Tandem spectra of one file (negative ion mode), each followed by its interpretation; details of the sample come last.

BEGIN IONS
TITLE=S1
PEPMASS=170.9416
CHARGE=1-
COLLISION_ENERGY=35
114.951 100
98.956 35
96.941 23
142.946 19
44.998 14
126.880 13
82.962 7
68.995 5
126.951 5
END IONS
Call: Reads as inorganic or metal-containing ion. RT = 5.9 min

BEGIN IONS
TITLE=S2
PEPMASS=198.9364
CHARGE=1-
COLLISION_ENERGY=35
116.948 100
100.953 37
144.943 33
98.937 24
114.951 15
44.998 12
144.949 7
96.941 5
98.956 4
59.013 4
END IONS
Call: Reads as inorganic or metal-containing ion. RT = 5.9 min

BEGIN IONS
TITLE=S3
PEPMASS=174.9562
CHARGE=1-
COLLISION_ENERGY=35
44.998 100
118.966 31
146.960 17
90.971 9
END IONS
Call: Reads as inorganic or metal-containing ion. RT = 6.0 min

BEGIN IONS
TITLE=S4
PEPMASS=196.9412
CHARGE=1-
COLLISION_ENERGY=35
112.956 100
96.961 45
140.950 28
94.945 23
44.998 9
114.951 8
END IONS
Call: Reads as inorganic or metal-containing ion. RT = 6.0 min

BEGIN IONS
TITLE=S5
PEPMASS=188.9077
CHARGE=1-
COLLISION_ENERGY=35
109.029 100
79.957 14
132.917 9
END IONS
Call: Reads as inorganic or metal-containing ion. This scan alone may not settle the call. The spectrum may be mixed. RT = 6.0 min

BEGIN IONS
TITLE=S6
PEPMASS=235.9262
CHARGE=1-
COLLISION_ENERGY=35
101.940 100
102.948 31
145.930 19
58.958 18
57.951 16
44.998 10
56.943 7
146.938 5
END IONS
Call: Reads as inorganic or metal-containing ion. RT = 6.0 min

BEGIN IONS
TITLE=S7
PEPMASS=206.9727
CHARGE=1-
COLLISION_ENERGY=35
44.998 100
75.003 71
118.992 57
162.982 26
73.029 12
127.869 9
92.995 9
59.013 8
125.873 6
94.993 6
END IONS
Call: Mass differences fit CO2 to 162.982. No formula scored well. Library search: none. RT = 6.0 min

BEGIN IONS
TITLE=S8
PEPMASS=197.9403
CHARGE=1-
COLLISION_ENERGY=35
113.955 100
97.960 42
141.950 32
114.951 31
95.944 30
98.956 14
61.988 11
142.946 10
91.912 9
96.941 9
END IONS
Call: Reads as inorganic or metal-containing ion. RT = 6.0 min

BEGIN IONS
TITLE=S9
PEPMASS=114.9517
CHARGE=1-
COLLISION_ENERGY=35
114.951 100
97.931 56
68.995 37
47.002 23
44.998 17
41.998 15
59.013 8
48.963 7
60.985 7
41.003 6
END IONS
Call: No formula scored well. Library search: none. RT = 6.0 min

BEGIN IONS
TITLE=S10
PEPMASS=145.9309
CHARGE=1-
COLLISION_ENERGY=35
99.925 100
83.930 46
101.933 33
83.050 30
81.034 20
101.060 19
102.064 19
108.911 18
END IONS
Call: Reads as inorganic or metal-containing ion. RT = 6.0 min

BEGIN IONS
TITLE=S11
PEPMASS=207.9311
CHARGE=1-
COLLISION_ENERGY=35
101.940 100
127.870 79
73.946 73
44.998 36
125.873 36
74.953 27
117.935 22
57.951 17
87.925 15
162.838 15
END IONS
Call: Reads as inorganic or metal-containing ion. RT = 6.0 min

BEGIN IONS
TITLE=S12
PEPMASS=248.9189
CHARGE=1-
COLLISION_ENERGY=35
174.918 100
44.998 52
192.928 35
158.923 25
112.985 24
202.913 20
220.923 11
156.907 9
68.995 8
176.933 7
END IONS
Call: Reads as inorganic or metal-containing ion. RT = 6.0 min

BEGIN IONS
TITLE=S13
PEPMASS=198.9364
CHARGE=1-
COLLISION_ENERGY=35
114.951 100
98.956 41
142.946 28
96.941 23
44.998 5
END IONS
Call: Reads as inorganic or metal-containing ion. RT = 6.0 min

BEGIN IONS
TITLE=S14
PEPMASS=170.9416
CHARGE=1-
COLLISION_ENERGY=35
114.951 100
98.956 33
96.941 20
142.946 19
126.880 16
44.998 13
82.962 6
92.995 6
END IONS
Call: Reads as inorganic or metal-containing ion. RT = 6.0 min

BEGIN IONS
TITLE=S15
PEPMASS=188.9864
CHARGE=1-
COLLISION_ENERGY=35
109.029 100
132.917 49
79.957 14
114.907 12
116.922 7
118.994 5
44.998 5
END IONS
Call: C6H5O5S-; most likely C6H6O5S as [M-H]-. No structure assigned. This scan alone may not settle the call. The spectrum may be mixed. RT = 6.0 min.
Possible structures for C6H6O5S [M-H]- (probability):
  23% Pyrocatechol sulfate, O=S(=O)(O)Oc1ccccc1O
  11% Quinol sulfate, O=S(=O)(O)Oc1ccc(O)cc1
  3% resorcinol sulfate, O=S(=O)(O)Oc1cccc(O)c1
  63% none of these
Fragment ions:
  109.029 C6H5O2- (SO3 lost)
  44.998 CHO2-

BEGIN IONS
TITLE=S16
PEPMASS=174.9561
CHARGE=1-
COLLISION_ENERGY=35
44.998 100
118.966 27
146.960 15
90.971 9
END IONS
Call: Reads as inorganic or metal-containing ion. RT = 6.0 min

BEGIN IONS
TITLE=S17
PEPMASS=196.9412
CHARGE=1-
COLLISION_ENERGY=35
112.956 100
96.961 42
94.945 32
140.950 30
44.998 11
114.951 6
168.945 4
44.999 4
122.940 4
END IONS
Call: Reads as inorganic or metal-containing ion. RT = 6.0 min

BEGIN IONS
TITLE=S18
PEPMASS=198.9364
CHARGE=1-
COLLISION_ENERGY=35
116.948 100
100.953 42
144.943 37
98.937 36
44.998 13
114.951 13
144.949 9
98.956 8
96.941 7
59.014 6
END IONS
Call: Reads as inorganic or metal-containing ion. RT = 6.0 min

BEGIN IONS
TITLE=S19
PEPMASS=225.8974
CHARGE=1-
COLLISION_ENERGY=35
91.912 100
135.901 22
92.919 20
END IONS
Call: Reads as inorganic or metal-containing ion. RT = 6.0 min

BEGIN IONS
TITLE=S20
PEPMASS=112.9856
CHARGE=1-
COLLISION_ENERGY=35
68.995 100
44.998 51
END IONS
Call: [M-H]- of C2HF3O2, probably Trifluoroacetic acid, O=C(O)C(F)(F)F. RT = 6.0 min.
Possible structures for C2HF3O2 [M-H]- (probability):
  81% Trifluoroacetic acid, O=C(O)C(F)(F)F
  19% none of these
Fragment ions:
  68.995 CF3- (CO2 lost)

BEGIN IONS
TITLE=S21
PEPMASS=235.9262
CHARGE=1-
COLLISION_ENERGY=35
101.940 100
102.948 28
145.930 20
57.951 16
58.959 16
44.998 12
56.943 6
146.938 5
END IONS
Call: Reads as inorganic or metal-containing ion. RT = 6.0 min

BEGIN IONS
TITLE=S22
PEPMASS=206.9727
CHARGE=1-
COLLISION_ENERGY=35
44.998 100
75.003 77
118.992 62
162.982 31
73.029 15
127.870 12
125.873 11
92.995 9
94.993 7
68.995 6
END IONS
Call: Mass differences fit CO2 to 162.982. No formula scored well. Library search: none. RT = 6.0 min

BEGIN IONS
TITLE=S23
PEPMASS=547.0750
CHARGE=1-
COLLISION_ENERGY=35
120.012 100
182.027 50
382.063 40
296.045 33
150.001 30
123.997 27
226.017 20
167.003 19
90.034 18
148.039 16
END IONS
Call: No formula scored well. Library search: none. RT = 6.0 min

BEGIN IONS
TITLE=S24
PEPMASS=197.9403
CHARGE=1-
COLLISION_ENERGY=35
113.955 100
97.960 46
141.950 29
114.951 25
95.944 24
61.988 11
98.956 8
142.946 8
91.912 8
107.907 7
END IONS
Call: Reads as inorganic or metal-containing ion. RT = 6.0 min

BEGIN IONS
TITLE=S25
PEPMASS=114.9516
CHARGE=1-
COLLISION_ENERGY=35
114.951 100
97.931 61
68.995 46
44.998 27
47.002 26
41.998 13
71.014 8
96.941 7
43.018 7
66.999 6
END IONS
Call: Mass differences fit H2O to 96.941. No formula scored well. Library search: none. RT = 6.0 min

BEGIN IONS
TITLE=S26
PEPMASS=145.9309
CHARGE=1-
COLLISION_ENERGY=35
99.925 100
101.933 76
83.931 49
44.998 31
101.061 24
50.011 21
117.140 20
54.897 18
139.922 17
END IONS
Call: Reads as inorganic or metal-containing ion. RT = 6.0 min

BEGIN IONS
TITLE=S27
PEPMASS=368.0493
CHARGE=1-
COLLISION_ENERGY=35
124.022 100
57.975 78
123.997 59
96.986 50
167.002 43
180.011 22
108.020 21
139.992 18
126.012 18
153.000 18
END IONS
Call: [M-H]- of C13H15N5O4S2; best candidate, uncertain: CC1OC(=O)C2=C1CSC(CNC(=O)C(=NO)c1csc(N)n1)N2. RT = 6.0 min.
Possible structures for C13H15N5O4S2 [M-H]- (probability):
  56% CC1OC(=O)C2=C1CSC(CNC(=O)C(=NO)c1csc(N)n1)N2
  44% none of these
Fragment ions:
  180.011 C8H6NO2S-
  167.002 C5H3N4OS-
  153.000 C7H5O2S-
  139.992 C4H2N3OS-
  126.012 C4H4N3S-
  124.022 C6H6NS-
  123.997 C4H2N3S-
  108.020 C4H2N3O-
  96.986 C3HN2S-
  57.975 CNS-

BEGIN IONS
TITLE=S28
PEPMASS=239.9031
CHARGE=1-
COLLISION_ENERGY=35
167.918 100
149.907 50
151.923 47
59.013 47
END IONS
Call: Reads as inorganic or metal-containing ion. RT = 6.0 min

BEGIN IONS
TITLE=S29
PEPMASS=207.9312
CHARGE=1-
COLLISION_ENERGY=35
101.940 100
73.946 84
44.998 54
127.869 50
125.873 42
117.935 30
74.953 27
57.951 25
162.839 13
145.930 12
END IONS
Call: Reads as inorganic or metal-containing ion. RT = 6.0 min

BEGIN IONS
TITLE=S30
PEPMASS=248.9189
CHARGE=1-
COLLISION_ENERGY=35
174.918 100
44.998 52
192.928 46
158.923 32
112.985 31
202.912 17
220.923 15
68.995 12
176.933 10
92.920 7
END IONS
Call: Reads as inorganic or metal-containing ion. RT = 6.0 min

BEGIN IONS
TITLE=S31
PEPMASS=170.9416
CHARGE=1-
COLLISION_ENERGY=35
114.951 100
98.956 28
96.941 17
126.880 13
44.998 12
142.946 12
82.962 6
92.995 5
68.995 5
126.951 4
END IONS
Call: Reads as inorganic or metal-containing ion. RT = 6.0 min

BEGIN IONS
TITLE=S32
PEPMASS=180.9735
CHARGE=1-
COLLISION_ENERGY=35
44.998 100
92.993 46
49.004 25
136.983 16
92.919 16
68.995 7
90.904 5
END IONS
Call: Mass differences fit CO2 to 136.983. Formula candidates: C4H6O4PS-, score 0.11. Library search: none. RT = 6.0 min

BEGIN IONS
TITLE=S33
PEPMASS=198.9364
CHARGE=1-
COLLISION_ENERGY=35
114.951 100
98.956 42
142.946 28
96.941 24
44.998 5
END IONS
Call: Reads as inorganic or metal-containing ion. RT = 6.1 min

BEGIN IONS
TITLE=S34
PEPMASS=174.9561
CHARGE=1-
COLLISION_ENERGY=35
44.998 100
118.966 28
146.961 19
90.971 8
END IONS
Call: Reads as inorganic or metal-containing ion. RT = 6.1 min

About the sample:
Species: Homo sapiens
Mass spectrometer: Thermo Orbitrap Fusion Lumos Tribrid
Study design: Bone marrow serum from leukemia patients 28 days after CD19 CAR T cell therapy was profiled by untargeted metabolomics. The design compares long-term with short-term responders to find immunometabolic determinants of lasting response.
Clinical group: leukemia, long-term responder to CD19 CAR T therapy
Method: reversed-phase negative
Material: bone marrow serum
Treatment: CD19 CAR T cell therapy
Time: day 28 after CAR T infusion
Project: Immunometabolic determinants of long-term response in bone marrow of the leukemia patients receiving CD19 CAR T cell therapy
